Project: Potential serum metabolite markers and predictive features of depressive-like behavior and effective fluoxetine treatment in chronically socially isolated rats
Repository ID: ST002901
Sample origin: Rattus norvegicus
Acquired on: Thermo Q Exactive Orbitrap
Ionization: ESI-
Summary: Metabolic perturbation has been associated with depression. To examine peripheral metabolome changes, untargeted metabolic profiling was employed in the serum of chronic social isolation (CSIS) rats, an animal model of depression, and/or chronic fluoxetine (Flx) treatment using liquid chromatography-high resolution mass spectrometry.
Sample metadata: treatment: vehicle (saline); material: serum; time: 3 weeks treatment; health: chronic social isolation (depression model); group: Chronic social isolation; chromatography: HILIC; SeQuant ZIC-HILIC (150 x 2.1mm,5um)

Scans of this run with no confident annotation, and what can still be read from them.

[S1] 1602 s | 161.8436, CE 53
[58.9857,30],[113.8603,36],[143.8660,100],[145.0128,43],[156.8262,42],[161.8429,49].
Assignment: Reads as inorganic or metal-containing ion. (p = 0.65) The spectrum may be mixed.

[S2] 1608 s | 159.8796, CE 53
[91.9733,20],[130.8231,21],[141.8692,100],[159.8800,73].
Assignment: Reads as inorganic or metal-containing ion. A better scan would help confirm this. (p = 0.78)

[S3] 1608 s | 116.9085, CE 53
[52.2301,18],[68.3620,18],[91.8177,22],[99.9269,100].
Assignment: Reads as inorganic or metal-containing ion. A better scan would help confirm this. (p = 0.78) The spectrum may be mixed.

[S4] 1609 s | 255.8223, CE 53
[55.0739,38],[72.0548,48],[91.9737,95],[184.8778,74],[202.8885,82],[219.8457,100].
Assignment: Reads as inorganic or metal-containing ion. (p = 0.80)

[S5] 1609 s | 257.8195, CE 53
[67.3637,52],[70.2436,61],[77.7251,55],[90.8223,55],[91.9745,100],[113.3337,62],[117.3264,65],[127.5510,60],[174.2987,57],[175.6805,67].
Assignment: Reads as inorganic or metal-containing ion. A better scan would help confirm this. (p = 0.78)

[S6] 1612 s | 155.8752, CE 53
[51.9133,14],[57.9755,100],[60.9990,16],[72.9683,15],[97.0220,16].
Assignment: Reads as inorganic or metal-containing ion. (p = 0.65)

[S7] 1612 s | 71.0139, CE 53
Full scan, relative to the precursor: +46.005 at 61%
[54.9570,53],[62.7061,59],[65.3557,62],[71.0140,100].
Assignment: Ion formula probably C3H3O2-. This ion alone may not settle the call. Some main peaks are unassigned, so the spectrum may be mixed.

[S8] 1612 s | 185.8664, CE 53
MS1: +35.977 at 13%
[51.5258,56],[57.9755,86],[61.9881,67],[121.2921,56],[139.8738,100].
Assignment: Reads as inorganic or metal-containing ion. (p = 0.80)
